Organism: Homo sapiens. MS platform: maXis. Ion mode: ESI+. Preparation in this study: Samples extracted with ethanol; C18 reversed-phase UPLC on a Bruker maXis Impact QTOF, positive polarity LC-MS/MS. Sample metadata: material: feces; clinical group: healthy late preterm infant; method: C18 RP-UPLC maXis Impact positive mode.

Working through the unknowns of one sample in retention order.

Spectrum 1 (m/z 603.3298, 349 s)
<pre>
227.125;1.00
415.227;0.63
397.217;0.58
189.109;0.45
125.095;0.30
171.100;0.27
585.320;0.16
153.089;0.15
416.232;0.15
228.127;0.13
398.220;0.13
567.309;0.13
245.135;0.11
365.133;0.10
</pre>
Tentative composition C30H51O12+. Another ion of the same compound would help confirm this. (p = 0.72).
Peak formulas, by exact mass: 585.320 C30H49O11+ (H2O lost) | 567.309 C30H47O10+ (2 H2O lost) | 397.217 C21H33O7+ | 245.135 C12H21O5+ | 227.125 C12H19O4+ | 171.100 C9H15O3+ | 153.089 C9H13O2+ | 125.095 C8H13O+

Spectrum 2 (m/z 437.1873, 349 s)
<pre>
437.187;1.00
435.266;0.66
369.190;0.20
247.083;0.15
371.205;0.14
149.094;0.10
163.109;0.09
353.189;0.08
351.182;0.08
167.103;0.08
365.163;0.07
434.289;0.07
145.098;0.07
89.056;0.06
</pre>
Tentative composition C24H30NaO6+. This scan alone may not settle the call.

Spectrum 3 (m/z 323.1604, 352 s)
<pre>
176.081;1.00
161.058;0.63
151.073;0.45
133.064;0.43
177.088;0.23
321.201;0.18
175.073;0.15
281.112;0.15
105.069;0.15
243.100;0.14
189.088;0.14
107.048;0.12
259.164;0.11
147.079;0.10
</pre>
Tentative composition C21H23O3+. This scan alone may not settle the call. (p = 0.85).
Peak formulas, by exact mass: 243.100 C15H15O3+ (C6H8 lost) | 189.088 C12H13O2+ | 175.073 C11H11O2+ | 161.058 C10H9O2+ | 151.073 C9H11O2+ | 147.079 C10H11O+ | 133.064 C9H9O+ | 107.048 C7H7O+ | 105.069 C8H9+

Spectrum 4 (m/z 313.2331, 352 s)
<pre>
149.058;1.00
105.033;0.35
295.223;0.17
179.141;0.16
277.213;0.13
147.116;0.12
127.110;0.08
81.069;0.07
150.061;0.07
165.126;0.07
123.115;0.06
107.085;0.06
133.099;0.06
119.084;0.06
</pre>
Likely formula C18H32O4 ([M+H]+, ion C18H33O4+). (p = 0.73).
Peak formulas, by exact mass: 295.223 C18H31O3+ (H2O lost) | 277.213 C18H29O2+ (2 H2O lost) | 179.141 C12H19O+ | 165.126 C11H17O+ | 149.058 C9H9O2+ | 147.116 C11H15+ | 133.099 C10H13+ | 127.110 C8H15O+ | 123.115 C9H15+ | 119.084 C9H11+ | 107.085 C8H11+ | 105.033 C7H5O+ | 81.069 C6H9+

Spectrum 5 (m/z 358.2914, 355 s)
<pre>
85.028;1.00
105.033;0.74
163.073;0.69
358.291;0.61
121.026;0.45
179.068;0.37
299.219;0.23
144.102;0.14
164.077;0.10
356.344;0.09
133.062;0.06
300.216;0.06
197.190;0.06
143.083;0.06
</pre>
Composition C20H40NO4+; not identified further. Likely class: Fatty Acyls. This scan alone may not settle the call. (p = 0.91).
Peak formulas, by exact mass: 358.291 precursor | 300.216 C16H30NO4+ (C4H10 lost) | 299.219 C17H31O4+ (C3H9N lost) | 197.190 C13H25O+ | 163.073 C10H11O2+ | 144.102 C7H14NO2+ | 121.026 C7H5O2+ | 105.033 C7H5O+ | 85.028 C4H5O2+

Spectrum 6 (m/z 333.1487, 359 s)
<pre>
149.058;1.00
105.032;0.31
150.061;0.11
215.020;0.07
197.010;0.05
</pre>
Tentative composition C18H22NO5+. What was isolated is the M+1 isotope of that ion. (p = 0.52)

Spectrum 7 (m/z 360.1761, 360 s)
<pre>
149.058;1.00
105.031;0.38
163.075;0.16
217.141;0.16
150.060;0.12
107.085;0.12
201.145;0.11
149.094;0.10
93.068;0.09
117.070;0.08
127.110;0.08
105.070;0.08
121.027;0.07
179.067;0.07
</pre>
Tentative composition C20H26NO5+. This scan alone may not settle the call. (p = 0.88).
Peak formulas, by exact mass: 217.141 C11H21O4+ | 163.075 C10H11O2+ | 149.058 C9H9O2+ | 121.027 C7H5O2+ | 117.070 C9H9+ | 107.085 C8H11+ | 105.070 C8H9+ | 105.031 C7H5O+ | 93.068 C7H9+

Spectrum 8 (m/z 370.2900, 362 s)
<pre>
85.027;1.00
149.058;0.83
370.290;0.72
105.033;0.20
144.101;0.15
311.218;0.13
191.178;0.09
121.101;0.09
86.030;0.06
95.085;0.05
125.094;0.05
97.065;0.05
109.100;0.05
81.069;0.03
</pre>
Tentatively the lipid CAR 14:1 (C21H40NO4, [M]+). This scan alone may not settle the call. (p = 0.52).
Peak formulas, by exact mass: 311.218 C18H31O4+ (C3H9N lost) | 191.178 C14H23+ | 149.058 C9H9O2+ | 144.101 C7H14NO2+ | 125.094 C8H13O+ | 121.101 C9H13+ | 109.100 C8H13+ | 105.033 C7H5O+ | 97.065 C6H9O+ | 95.085 C7H11+ | 85.027 C4H5O2+

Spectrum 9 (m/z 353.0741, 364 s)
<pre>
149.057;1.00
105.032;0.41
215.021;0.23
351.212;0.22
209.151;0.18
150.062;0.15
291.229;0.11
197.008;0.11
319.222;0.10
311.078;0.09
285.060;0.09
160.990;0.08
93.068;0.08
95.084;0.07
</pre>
Tentative composition C18H18KO5+. This scan alone may not settle the call. Some main peaks are unassigned, so the spectrum may be mixed.

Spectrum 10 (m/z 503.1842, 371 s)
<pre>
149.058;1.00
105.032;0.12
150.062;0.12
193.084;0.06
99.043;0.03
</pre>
Tentative composition C26H31O10+. This scan alone may not settle the call. (p = 0.89).
Peak formulas, by exact mass: 193.084 C11H13O3+ | 149.058 C9H9O2+ | 105.032 C7H5O+

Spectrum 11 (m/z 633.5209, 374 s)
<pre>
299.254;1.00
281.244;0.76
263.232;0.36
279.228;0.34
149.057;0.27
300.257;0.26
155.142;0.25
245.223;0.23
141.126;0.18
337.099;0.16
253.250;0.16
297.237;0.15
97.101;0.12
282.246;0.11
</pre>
Tentative composition C36H73O8+. This scan alone may not settle the call. (p = 0.55).
Peak formulas, by exact mass: 299.254 C18H35O3+ | 281.244 C18H33O2+ | 279.228 C18H31O2+ | 253.250 C17H33O+ | 245.223 C18H29+ | 155.142 C10H19O+ | 141.126 C9H17O+ | 97.101 C7H13+

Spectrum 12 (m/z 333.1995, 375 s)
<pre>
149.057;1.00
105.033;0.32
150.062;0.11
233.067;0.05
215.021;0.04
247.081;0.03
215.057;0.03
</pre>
Tentative composition C18H30NaO4+. Another ion of the same compound would help confirm this. (p = 0.89).
Peak formulas, by exact mass: 149.057 C7H10NaO2+

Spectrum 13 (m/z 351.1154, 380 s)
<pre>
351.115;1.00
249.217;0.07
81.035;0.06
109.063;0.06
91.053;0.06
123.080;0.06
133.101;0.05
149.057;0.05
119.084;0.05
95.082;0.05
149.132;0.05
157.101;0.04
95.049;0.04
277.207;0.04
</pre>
Composition C19H20NaO5+; not identified further. Likely class: Benzene and substituted derivatives. Another ion of the same compound would help confirm this. (p = 0.91).
Peak formulas, by exact mass: 351.115 precursor | 157.101 C12H13+ | 149.132 C11H17+ | 149.057 C7H10NaO2+ | 133.101 C10H13+ | 123.080 C8H11O+ | 95.049 C6H7O+ | 81.035 C5H5O+

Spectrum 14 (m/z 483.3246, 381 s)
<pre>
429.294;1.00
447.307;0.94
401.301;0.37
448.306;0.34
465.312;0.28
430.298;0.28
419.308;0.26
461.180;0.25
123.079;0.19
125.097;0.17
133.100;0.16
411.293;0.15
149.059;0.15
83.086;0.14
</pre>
Tentative composition C27H47O7+. This scan alone may not settle the call. (p = 0.78).
Peak formulas, by exact mass: 447.307 C27H43O5+ (2 H2O lost) | 429.294 C27H41O4+ (3 H2O lost) | 411.293 C27H39O3+ (H8O4 lost) | 401.301 C26H41O3+ (CH6O4 lost) | 149.059 C9H9O2+ | 133.100 C10H13+ | 125.097 C8H13O+ | 123.079 C8H11O+ | 83.086 C6H11+

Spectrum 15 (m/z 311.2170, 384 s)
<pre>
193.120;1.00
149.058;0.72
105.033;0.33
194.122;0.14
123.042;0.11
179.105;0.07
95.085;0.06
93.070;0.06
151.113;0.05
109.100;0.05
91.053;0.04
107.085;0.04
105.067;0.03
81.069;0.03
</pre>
Tentative composition C16H32NaO4+. Another ion of the same compound would help confirm this. (p = 0.54).
Peak formulas, by exact mass: 193.120 C10H18NaO2+ | 179.105 C9H16NaO2+ | 123.042 C5H8NaO2+ | 93.070 C7H9+

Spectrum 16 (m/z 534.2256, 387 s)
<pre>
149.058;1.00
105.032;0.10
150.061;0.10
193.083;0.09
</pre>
Likely formula C27H32O10 ([M+NH4]+, ion C27H36NO10+). This scan alone may not settle the call. (p = 0.71).
Candidates for C27H32O10 [M+NH4]+, with the chance of each: O=C(CCCC(=O)OCCOCCOC(=O)c1ccccc1)OCCOCCOC(=O)c1ccccc1 (in silico): 12% | none of these: 88%
Peak formulas, by exact mass: 193.083 C11H13O3+ | 149.058 C9H9O2+ | 105.032 C7H5O+

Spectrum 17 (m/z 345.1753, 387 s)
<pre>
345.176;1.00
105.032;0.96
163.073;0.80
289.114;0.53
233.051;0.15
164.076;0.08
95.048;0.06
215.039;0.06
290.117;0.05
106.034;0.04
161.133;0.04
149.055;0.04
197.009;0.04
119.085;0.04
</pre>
Tentative composition C15H31NaO5P+. This scan alone may not settle the call. (p = 0.67).
Candidates for C15H31O5P [M+Na]+, with the chance of each: butyl 3-dibutoxyphosphorylpropanoate, CCCCOC(=O)CCP(=O)(OCCCC)OCCCC: 29% | butyl 2-dibutoxyphosphorylpropanoate, CCCCOC(=O)C(C)P(=O)(OCCCC)OCCCC: 4% | none of these: 67%
Peak formulas, by exact mass: 345.176 precursor | 289.114 C11H23NaO5P+ (C4H8 lost) | 161.133 C12H17+

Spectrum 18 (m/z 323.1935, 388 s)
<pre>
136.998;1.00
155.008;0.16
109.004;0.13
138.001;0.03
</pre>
Tentative composition C15H32O5P+. This scan alone may not settle the call. (p = 0.67).
Candidates for C15H31O5P [M+H]+, with the chance of each: butyl 3-dibutoxyphosphorylpropanoate, CCCCOC(=O)CCP(=O)(OCCCC)OCCCC: 31% | none of these: 69%
Peak formulas, by exact mass: 136.998 C3H6O4P+ | 109.004 C2H6O3P+

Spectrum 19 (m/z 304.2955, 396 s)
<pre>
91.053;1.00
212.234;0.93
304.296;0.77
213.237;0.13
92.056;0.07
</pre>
Tentative composition C21H38N+. This scan alone may not settle the call.

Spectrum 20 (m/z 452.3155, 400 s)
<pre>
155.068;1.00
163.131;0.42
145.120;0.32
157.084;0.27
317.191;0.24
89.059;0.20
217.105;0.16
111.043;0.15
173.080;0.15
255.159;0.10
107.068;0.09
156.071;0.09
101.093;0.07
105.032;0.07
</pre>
[M+NH4]+ of C22H42O8; probably Bis[2-(2-butoxyethoxy)ethyl] hexandioate, CCCCOCCOCCOC(=O)CCCCC(=O)OCCOCCOCCCC or a near isomer. This scan alone may not settle the call. (p = 0.76).
Candidates for C22H42O8 [M+NH4]+, with the chance of each: Bis[2-(2-butoxyethoxy)ethyl] hexandioate, CCCCOCCOCCOC(=O)CCCCC(=O)OCCOCCOCCCC: 45% | bis[2-(2-butoxyethoxy)ethyl] 2-propylpropanedioate, CCCCOCCOCCOC(=O)C(CCC)C(=O)OCCOCCOCCCC: 3% | bis[2-(2-butoxyethoxy)ethyl] 3-methylpentanedioate, CCCCOCCOCCOC(=O)CC(C)CC(=O)OCCOCCOCCCC: 3% | none of these: 49%
Peak formulas, by exact mass: 217.105 C10H17O5+ | 173.080 C8H13O4+ | 163.131 C8H19O3+ | 157.084 C8H13O3+ | 155.068 C8H11O3+ | 111.043 C6H7O2+ | 105.032 C7H5O+ | 89.059 C4H9O2+

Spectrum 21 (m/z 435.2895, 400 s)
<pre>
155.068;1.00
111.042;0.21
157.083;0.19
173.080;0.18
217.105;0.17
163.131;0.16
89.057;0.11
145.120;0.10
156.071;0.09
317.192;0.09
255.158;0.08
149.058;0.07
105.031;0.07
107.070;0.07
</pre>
Tentative composition C22H43O8+. Another ion of the same compound would help confirm this. (p = 0.56).
Peak formulas, by exact mass: 317.192 C16H29O6+ | 217.105 C10H17O5+ | 173.080 C8H13O4+ | 163.131 C8H19O3+ | 155.068 C8H11O3+ | 149.058 C9H9O2+ | 111.042 C6H7O2+ | 107.070 C4H11O3+

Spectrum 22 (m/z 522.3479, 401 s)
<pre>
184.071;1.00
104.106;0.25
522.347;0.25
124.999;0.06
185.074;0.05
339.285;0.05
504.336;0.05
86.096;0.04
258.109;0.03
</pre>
Tentative composition C26H53NO7P+. This scan alone may not settle the call. (p = 0.57).
Peak formulas, by exact mass: 184.071 C5H15NO4P+ | 124.999 C2H6O4P+ | 104.106 C5H14NO+

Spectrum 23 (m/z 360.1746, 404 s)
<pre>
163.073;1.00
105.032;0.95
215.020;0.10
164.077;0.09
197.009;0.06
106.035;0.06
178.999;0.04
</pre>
Composition C20H26NO5+; not identified further. Likely class: Benzene and substituted derivatives. (p = 0.92).
Peak formulas, by exact mass: 105.032 C7H5O+

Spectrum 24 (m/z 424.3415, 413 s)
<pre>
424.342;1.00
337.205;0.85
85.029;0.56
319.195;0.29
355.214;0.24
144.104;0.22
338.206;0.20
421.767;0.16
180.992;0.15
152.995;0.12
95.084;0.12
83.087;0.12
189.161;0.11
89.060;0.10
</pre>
Composition C25H46NO4+; not identified further. Some main peaks are unassigned, so the spectrum may be mixed.

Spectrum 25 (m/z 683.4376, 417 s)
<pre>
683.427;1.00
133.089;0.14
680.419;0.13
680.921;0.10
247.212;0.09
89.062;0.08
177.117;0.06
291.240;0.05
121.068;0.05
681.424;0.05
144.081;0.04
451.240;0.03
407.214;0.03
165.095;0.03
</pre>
Tentative composition C35H64NaO11+. This scan alone may not settle the call.

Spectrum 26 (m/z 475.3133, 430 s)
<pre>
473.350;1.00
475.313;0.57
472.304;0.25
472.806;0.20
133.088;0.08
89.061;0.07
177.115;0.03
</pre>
Tentative composition C27H43N2O5+. This spectrum alone may not be enough to confirm it. Some main peaks are unassigned, so the spectrum may be mixed.

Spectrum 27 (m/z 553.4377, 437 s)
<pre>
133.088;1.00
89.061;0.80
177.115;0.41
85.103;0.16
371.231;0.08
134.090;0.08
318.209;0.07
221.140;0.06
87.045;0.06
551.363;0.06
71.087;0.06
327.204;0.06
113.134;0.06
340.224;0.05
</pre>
Tentative composition C28H61N2O8+. Another ion of the same compound would help confirm this. (p = 0.70).
Peak formulas, by exact mass: 327.204 C14H31O8+ | 87.045 C4H7O2+ | 71.087 C5H11+

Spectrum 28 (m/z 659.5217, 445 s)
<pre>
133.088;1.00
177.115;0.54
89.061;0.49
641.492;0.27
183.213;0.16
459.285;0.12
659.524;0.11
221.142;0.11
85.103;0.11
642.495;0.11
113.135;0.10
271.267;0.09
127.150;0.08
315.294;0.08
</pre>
Tentative composition C39H72NaO6+. This spectrum alone may not be enough to confirm it. Some main peaks are unassigned, so the spectrum may be mixed.

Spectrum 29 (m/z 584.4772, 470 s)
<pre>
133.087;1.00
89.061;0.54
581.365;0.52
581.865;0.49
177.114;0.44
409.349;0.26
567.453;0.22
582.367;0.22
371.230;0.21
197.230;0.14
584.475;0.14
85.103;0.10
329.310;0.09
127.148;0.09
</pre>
Tentative composition C30H66NO9+. This scan alone may not settle the call. (p = 0.74).
Candidates for C30H62O9 [M+NH4]+, with the chance of each: CCCCCCCCCCCCCCOCCOCCOCCOCCOCCOCCOCCOCCO: 37% | none of these: 63%
Peak formulas, by exact mass: 584.475 precursor | 371.230 C16H35O9+ | 177.114 C8H17O4+ | 133.087 C6H13O3+ | 127.148 C9H19+ | 89.061 C4H9O2+ | 85.103 C6H13+
